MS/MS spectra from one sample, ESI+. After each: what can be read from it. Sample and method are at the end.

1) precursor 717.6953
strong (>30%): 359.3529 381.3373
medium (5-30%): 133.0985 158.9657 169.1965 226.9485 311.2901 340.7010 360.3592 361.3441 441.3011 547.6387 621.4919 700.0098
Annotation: Tentative composition C44H93O6+. Another ion of the same compound would help confirm this. Much of the strong signal is not assigned to this ion. tR 9.0 min.

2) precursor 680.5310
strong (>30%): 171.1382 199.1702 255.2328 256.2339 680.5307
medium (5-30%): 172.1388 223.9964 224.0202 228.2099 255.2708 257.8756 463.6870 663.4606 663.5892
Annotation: Ranked ion formulas (unconfirmed): C36H74NO10+ 0.16. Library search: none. tR 9.0 min.

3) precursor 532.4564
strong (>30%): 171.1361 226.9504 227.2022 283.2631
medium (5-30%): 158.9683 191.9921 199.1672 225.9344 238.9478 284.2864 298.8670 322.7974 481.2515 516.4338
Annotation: Tentative composition C30H62NO6+. Much of the strong signal is not assigned to this ion. tR 9.8 min.

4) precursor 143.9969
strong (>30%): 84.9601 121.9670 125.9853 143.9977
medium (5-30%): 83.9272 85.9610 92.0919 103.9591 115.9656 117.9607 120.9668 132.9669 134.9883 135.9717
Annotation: Reads as inorganic or metal-containing ion. This scan alone may not settle the call. tR 10.0 min.

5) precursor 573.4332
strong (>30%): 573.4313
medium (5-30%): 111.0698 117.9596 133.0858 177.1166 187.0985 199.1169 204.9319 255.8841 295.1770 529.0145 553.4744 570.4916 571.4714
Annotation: Ion formula C30H62NaO8+; adduct and structure open. Another ion of the same compound would help confirm this. tR 8.3 min.

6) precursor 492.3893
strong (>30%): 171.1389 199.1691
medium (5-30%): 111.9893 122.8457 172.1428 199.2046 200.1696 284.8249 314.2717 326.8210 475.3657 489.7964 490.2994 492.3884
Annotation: Tentative composition C26H54NO7+. tR 8.2 min.
Peak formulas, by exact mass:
- 171.1389 = C10H19O2+
- 199.1691 = C12H23O2+
- 199.2046 = C13H27O+
- 475.3657 = C26H51O7+
- 492.3884 = C26H54NO7+ precursor

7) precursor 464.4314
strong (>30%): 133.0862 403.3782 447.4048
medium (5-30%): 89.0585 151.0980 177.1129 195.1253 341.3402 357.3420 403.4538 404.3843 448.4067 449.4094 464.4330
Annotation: Tentatively 2-[2-[2-(2-octadecoxyethoxy)ethoxy]ethoxy]ethanol, CCCCCCCCCCCCCCCCCCOCCOCCOCCOCCO or a related isomer (C26H54O5, [M+NH4]+). tR 9.0 min.
Chance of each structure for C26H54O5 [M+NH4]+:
- 2-[2-[2-(2-octadecoxyethoxy)ethoxy]ethoxy]ethanol, CCCCCCCCCCCCCCCCCCOCCOCCOCCOCCO, p=50%
- something else, p=50%
Peak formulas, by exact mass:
- 403.3782 = C24H51O4+
- 447.4048 = C26H55O5+
- 464.4330 = C26H58NO5+ precursor

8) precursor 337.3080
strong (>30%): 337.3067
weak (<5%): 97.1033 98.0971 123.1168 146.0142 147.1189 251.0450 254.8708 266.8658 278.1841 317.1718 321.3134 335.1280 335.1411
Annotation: By mass alone: 123.1168 C9H15+, 98.0971 C6H12N+. No formula scored well. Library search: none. tR 9.0 min.

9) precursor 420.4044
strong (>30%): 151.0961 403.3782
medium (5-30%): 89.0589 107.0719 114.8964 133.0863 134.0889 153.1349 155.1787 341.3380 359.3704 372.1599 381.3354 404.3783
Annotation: Tentative composition C24H54NO4+. This scan alone may not settle the call. tR 9.0 min.
Chance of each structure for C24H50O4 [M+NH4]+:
- 2-[2-(2-octadecoxyethoxy)ethoxy]ethanol, CCCCCCCCCCCCCCCCCCOCCOCCOCCO, p=24%
- something else, p=76%
Peak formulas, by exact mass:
- 151.0961 = C6H15O4+
- 155.1787 = C11H23+
- 403.3782 = C24H51O4+

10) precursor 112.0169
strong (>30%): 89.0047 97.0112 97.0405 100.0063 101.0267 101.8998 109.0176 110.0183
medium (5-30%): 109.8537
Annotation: Ion formula CH7NO3P+; adduct and structure open. This scan alone may not settle the call. Much of the strong signal is not assigned to this ion. tR 9.7 min.

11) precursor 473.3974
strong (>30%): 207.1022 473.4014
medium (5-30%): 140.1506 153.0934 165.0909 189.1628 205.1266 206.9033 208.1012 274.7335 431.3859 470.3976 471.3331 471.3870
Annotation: Tentatively alpha-TOCHOPHERYL ACETATE, CC(=O)Oc1c(C)c(C)c2c(c1C)CCC(C)(CCCC(C)CCCC(C)CCCC(C)C)O2 or a related isomer (C31H52O3, [M+H]+). tR 9.4 min.

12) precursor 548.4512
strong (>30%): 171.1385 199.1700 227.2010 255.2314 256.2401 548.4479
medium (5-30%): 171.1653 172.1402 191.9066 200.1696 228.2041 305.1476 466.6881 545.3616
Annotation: Tentatively CCCCCCCCCCCC(=O)OCCOCCOCCOCCOC(=O)CCCCCCCCC or a related isomer (C30H58O7, [M+NH4]+). This scan alone may not settle the call. tR 9.2 min.
Chance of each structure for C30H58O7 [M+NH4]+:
- CCCCCCCCCCCC(=O)OCCOCCOCCOCCOC(=O)CCCCCCCCC, p=62%
- something else, p=38%
Peak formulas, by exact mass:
- 171.1385 = C10H19O2+
- 199.1700 = C12H23O2+
- 227.2010 = C14H27O2+
- 255.2314 = C16H31O2+
- 548.4479 = C30H62NO7+ precursor

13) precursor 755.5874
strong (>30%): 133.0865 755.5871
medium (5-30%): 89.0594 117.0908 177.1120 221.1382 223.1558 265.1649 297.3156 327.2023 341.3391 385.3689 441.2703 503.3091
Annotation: Tentatively CCCCCCCCCCCCCCCCCCOCCOCCOCCOCCOCCOCCOCCOCCOCCOCCOCCO or a related isomer (C40H82O12, [M+H]+). tR 8.8 min.
Chance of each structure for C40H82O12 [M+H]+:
- CCCCCCCCCCCCCCCCCCOCCOCCOCCOCCOCCOCCOCCOCCOCCOCCOCCO, p=38%
- something else, p=62%
Peak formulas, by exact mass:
- 89.0594 = C4H9O2+
- 117.0908 = C6H13O2+
- 133.0865 = C6H13O3+
- 177.1120 = C8H17O4+
- 221.1382 = C10H21O5+
- 223.1558 = C10H23O5+
- 265.1649 = C12H25O6+
- 297.3156 = C20H41O+
- 327.2023 = C14H31O8+
- 341.3391 = C22H45O2+
- 385.3689 = C24H49O3+
- 441.2703 = C20H41O10+
- 503.3091 = C22H47O12+
- 755.5871 = C40H83O12+ precursor

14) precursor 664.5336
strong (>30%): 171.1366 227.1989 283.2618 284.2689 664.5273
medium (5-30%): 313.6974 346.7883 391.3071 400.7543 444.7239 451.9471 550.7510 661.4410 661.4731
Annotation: Ranked ion formulas (unconfirmed): C36H74NO9+ 0.16; C43H70NO4+ 0.11. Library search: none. tR 9.6 min.

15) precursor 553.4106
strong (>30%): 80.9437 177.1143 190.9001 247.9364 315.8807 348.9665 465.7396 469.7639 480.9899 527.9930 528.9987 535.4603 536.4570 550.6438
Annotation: Tentative composition C30H58NaO7+. Another ion of the same compound would help confirm this. Much of the strong signal is not assigned to this ion. tR 9.3 min.

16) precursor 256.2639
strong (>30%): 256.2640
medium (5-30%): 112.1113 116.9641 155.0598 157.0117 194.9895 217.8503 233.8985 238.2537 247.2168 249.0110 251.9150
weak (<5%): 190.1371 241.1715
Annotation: Precursor loses H2O to 238.2537. By mass alone: 112.1113 C7H14N+. No formula scored well. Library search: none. tR 8.2 min.

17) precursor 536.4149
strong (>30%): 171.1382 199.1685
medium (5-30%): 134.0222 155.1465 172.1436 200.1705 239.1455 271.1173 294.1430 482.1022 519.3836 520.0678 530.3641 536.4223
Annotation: Tentative composition C28H58NO8+. tR 8.2 min.
Peak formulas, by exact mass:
- 134.0222 = C7H4NO2+
- 171.1382 = C10H19O2+
- 199.1685 = C12H23O2+
- 271.1173 = C13H19O6+

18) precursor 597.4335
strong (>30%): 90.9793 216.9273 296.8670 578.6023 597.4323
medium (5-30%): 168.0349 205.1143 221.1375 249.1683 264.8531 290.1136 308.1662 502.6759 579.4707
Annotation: Ion formula C32H62NaO8+; adduct and structure open. Another ion of the same compound would help confirm this. Much of the strong signal is not assigned to this ion. tR 9.2 min.

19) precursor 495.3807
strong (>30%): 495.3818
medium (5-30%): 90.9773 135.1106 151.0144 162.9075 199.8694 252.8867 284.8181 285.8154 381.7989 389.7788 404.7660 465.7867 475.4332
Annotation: Ion formula C31H52NaO3+; adduct and structure open. Another ion of the same compound would help confirm this. tR 9.6 min.

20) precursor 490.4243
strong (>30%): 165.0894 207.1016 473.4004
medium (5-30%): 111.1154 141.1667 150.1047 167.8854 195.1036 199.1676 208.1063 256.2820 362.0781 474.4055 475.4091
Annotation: Tentatively alpha-TOCHOPHERYL ACETATE, CC(=O)Oc1c(C)c(C)c2c(c1C)CCC(C)(CCCC(C)CCCC(C)CCCC(C)C)O2 or a related isomer (C31H52O3, [M+NH4]+). tR 9.4 min.
Chance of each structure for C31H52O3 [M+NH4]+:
- alpha-TOCHOPHERYL ACETATE, CC(=O)Oc1c(C)c(C)c2c(c1C)CCC(C)(CCCC(C)CCCC(C)CCCC(C)C)O2, p=56%
- CC(=O)Oc1c(C)c(C)c(O)c(CCC(C)=CCCC(C)CCCC(C)CCCC(C)C)c1C, p=6%
- something else, p=38%
Peak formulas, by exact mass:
- 111.1154 = C8H15+
- 165.0894 = C10H13O2+
- 199.1676 = C12H23O2+
- 207.1016 = C12H15O3+
- 473.4004 = C31H53O3+

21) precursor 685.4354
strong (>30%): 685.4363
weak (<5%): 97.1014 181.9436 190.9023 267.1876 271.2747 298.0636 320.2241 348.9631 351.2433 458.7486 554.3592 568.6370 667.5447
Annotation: Ion formula C42H63NaO4P+; adduct and structure open. Another ion of the same compound would help confirm this. tR 9.2 min.

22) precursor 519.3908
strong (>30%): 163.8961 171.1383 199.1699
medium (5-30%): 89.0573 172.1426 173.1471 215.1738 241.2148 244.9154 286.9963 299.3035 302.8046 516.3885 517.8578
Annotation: Tentative composition C28H55O8+. Much of the strong signal is not assigned to this ion. tR 8.2 min.

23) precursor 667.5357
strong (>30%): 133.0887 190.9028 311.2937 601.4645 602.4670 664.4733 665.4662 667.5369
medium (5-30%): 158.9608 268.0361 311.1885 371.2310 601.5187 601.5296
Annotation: No formula scored well. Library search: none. tR 8.9 min.

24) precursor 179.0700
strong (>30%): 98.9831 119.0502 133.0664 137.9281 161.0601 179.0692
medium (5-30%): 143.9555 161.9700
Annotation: Ion C10H11O3+, likely [M+H]+ of C10H10O3; structure open. tR 8.2 min.

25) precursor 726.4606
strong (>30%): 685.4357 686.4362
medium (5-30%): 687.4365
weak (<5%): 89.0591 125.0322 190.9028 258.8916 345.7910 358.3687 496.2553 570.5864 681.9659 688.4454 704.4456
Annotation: Ranked ion formulas (unconfirmed): C42H64NO9+ 0.09. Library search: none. tR 9.3 min.

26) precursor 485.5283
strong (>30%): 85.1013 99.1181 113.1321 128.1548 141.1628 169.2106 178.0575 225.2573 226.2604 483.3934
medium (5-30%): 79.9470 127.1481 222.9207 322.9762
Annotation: By mass alone: 141.1628 C10H21+, 127.1481 C9H19+, 113.1321 C8H17+, 99.1181 C7H15+, 85.1013 C6H13+. No formula scored well. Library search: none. tR 8.3 min.

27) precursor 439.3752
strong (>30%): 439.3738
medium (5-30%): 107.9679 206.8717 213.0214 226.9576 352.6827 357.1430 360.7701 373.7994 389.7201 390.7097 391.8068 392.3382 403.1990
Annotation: Ion formula C25H52NaO4+; adduct and structure open. Another ion of the same compound would help confirm this. tR 9.3 min.

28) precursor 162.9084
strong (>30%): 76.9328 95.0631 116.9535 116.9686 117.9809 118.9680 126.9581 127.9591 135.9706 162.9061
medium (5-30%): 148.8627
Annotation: Reads as inorganic or metal-containing ion. This scan alone may not settle the call. tR 9.4 min.

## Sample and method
Source given for the study: Homo sapiens
Acquired on: maXis
Material: personal beauty product
Method: UPLC-Q-TOF maXis positive mode
Data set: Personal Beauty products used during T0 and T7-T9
